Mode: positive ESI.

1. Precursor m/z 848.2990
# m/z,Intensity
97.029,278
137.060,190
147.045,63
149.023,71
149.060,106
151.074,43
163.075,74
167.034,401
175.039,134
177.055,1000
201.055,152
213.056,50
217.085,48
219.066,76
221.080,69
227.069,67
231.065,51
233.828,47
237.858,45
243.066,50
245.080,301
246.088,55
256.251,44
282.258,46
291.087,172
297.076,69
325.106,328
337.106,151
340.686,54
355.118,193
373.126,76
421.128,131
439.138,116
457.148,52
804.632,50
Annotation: Best ion formula, uncertain: C38H51NNaO19+. Another ion of the same compound would help confirm this. Elutes at 4.8 min.
Peaks: 373.126 C18H22NaO7+; 355.118 C20H19O6+; 297.076 C17H13O5+; 291.087 C15H15O6+; 246.088 C15H13NNaO+; 245.080 C14H13O4+; 243.066 C14H11O4+; 231.065 C13H11O4+; 227.069 C14H11O3+; 221.080 C12H13O4+; 219.066 C12H11O4+; 217.085 C13H13O3+; 213.056 C13H9O3+; 201.055 C12H9O3+; 177.055 C10H9O3+; 175.039 C10H7O3+; 167.034 C8H7O4+; 163.075 C10H11O2+; 149.060 C9H9O2+; 149.023 C8H5O3+; 147.045 C9H7O2+; 137.060 C8H9O2+; 97.029 C5H5O2+

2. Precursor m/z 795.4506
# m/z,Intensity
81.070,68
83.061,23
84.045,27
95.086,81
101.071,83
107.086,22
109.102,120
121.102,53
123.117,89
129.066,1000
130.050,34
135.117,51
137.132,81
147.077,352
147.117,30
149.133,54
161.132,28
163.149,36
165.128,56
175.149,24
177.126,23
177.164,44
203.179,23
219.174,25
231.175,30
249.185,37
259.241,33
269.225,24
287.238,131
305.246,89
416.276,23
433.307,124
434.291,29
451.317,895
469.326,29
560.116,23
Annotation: Fragments with one fitting formula: 165.128 C11H17O+, 149.133 C11H17+, 147.077 C5H11N2O3+, 137.132 C10H17+, 135.117 C10H15+, 129.066 C5H9N2O2+, 123.117 C9H15+, 121.102 C9H13+, 109.102 C8H13+, 101.071 C4H9N2O+, 95.086 C7H11+, 81.070 C6H9+. Elutes at 4.7 min.

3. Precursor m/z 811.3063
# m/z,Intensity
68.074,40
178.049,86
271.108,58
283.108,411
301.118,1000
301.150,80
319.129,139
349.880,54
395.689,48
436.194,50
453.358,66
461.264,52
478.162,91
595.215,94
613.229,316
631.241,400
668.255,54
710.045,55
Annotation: Best ion formula, uncertain: C39H47N4O15+. Elutes at 4.7 min.
Peaks: 668.255 C31H42NO15+; 631.241 C33H35N4O9+; 478.162 C25H24N3O7+; 461.264 C25H37N2O6+; 436.194 C17H30N3O10+; 319.129 C16H19N2O5+; 301.118 C16H17N2O4+; 283.108 C16H15N2O3+; 271.108 C15H15N2O3+; 178.049 C9H8NO3+

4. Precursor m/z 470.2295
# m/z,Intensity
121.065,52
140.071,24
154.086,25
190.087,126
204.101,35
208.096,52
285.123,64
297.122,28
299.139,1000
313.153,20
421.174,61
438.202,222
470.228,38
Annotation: Ion C25H32N3O6+, likely [M+H]+ of C25H31N3O6; structure open. Elutes at 4.7 min.
Peaks: 470.228 C25H32N3O6+ (precursor); 438.202 C24H28N3O5+ loss of CH4O; 421.174 C24H25N2O5+ loss of CH7NO; 299.139 C17H19N2O3+; 285.123 C16H17N2O3+; 208.096 C11H14NO3+; 190.087 C11H12NO2+; 121.065 C8H9O+

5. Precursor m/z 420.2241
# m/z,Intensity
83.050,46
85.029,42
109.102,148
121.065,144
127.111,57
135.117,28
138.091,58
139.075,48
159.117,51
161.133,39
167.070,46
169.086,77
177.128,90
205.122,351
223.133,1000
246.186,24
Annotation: Best ion formula, uncertain: C19H34NO9+. Another ion of the same compound would help confirm this. Elutes at 4.6 min.
Peaks: 223.133 C13H19O3+; 205.122 C13H17O2+; 177.128 C12H17O+; 169.086 C9H13O3+; 167.070 C9H11O3+; 159.117 C12H15+; 139.075 C8H11O2+; 127.111 C8H15O+; 121.065 C8H9O+; 109.102 C8H13+; 85.029 C4H5O2+; 83.050 C5H7O+

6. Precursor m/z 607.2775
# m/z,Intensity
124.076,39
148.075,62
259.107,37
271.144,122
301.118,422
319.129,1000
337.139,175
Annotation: Best ion formula, uncertain: C32H39N4O8+. Elutes at 4.7 min.
Peaks: 337.139 C16H21N2O6+; 319.129 C16H19N2O5+; 301.118 C16H17N2O4+; 271.144 C16H19N2O2+; 148.075 C9H10NO+

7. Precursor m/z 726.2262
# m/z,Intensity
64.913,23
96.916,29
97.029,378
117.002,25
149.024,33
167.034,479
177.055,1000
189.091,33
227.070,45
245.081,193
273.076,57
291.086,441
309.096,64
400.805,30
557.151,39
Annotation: Ranked ion formulas (unconfirmed): C32H40NO18+ 0.52. Top candidate: [M+NH4]+ of C32H36O18. Under C32H40NO18+: peaks explained: 309.096 C15H17O7+, 291.086 C15H15O6+, 273.076 C15H13O5+, 245.081 C14H13O4+, 227.070 C14H11O3+, 177.055 C10H9O3+, 167.034 C8H7O4+, 97.029 C5H5O2+. Elutes at 5.0 min.

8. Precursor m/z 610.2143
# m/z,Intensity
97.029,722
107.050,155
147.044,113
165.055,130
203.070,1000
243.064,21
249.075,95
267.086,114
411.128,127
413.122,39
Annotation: Ion C28H36NO14+, likely [M+NH4]+ of C28H32O14; structure open. Elutes at 4.8 min.
Peaks: 411.128 C19H23O10+; 267.086 C13H15O6+; 249.075 C13H13O5+; 203.070 C12H11O3+; 165.055 C9H9O3+; 147.044 C9H7O2+; 107.050 C7H7O+; 97.029 C5H5O2+

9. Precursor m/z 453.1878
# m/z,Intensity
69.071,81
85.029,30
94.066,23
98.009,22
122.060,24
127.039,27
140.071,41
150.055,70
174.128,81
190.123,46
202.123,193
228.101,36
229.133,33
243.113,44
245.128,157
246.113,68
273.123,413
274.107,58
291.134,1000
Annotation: Best ion formula, uncertain: C21H29N2O9+. Elutes at 4.8 min.
Peaks: 291.134 C15H19N2O4+; 274.107 C15H16NO4+; 273.123 C15H17N2O3+; 246.113 C14H16NO3+; 245.128 C14H17N2O2+; 243.113 C14H15N2O2+; 202.123 C13H16NO+; 190.123 C12H16NO+; 174.128 C12H16N+; 150.055 C8H8NO2+; 140.071 C7H10NO2+; 69.071 C5H9+

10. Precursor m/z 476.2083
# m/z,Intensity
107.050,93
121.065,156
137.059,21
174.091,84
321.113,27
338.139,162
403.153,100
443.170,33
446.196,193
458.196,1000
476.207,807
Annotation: Ranked ion formulas (unconfirmed): C28H30NO6+ 0.82; C23H35NNaO6S+ 0.10. Under C28H30NO6+: fragment formulas: 458.196 C28H28NO5+, 446.196 C27H28NO5+, 403.153 C25H23O5+, 338.139 C20H20NO4+, 174.091 C11H12NO+, 121.065 C8H9O+, 107.050 C7H7O+. Elutes at 4.9 min.

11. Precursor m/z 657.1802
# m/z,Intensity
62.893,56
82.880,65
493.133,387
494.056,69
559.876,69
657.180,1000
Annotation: Best ion formula, uncertain: C32H33O15+. This scan alone may not settle the call. Elutes at 5.0 min.
Peaks: 657.180 C32H33O15+ (precursor); 493.133 C23H25O12+

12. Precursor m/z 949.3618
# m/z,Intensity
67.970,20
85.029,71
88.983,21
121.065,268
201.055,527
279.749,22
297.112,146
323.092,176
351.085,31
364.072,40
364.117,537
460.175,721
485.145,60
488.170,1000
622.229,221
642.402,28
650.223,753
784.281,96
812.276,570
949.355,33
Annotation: Fragments with one fitting formula: 121.065 C8H9O+, 85.029 C4H5O2+. Elutes at 4.7 min.

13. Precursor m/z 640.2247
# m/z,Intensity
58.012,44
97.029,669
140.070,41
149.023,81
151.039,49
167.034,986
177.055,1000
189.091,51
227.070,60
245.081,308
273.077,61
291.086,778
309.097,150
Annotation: Ion C29H38NO15+, likely [M+NH4]+ of C29H34O15; structure open. This scan alone may not settle the call. Elutes at 4.7 min.
Peaks: 309.097 C15H17O7+; 291.086 C15H15O6+; 273.077 C15H13O5+; 245.081 C14H13O4+; 227.070 C14H11O3+; 189.091 C12H13O2+; 177.055 C10H9O3+; 167.034 C8H7O4+; 151.039 C8H7O3+; 149.023 C8H5O3+; 97.029 C5H5O2+

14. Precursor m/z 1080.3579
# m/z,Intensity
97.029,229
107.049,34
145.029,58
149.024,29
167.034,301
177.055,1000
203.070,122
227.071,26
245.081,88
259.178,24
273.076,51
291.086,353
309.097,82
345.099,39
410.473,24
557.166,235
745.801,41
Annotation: Best ion formula, uncertain: C49H62NO26+. Another ion of the same compound would help confirm this. Elutes at 4.7 min.
Peaks: 309.097 C15H17O7+; 291.086 C15H15O6+; 273.076 C15H13O5+; 245.081 C14H13O4+; 203.070 C12H11O3+; 177.055 C10H9O3+; 167.034 C8H7O4+; 145.029 C9H5O2+; 97.029 C5H5O2+

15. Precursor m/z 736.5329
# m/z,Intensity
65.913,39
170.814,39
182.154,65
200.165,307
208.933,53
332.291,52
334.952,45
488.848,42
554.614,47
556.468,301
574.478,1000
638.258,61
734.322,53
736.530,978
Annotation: Best ion formula, uncertain: C40H75NNaO9+. Elutes at 4.6 min.

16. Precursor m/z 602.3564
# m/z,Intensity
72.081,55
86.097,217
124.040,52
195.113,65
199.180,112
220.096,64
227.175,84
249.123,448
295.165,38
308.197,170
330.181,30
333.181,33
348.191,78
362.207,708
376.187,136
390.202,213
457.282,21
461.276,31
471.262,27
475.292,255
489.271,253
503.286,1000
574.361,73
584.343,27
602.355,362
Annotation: Best ion formula, uncertain: C31H48N5O7+. Elutes at 4.8 min.
Peaks: 602.355 C31H48N5O7+ (precursor); 574.361 C30H48N5O6+ loss of CO; 503.286 C26H39N4O6+ loss of C5H9NO; 489.271 C25H37N4O6+; 475.292 C25H39N4O5+; 390.202 C20H28N3O5+; 376.187 C19H26N3O5+; 362.207 C19H28N3O4+; 348.191 C18H26N3O4+; 308.197 C16H26N3O3+; 249.123 C13H17N2O3+; 227.175 C12H23N2O2+; 220.096 C12H14NO3+; 199.180 C11H23N2O+; 195.113 C10H15N2O2+; 124.040 C6H6NO2+; 86.097 C5H12N+; 72.081 C4H10N+

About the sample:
Source: Cereus peruvianus
Mass spectrometer: Orbitrap Fusion
This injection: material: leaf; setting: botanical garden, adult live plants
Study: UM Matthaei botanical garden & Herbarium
Keywords: Plant peptides
MassIVE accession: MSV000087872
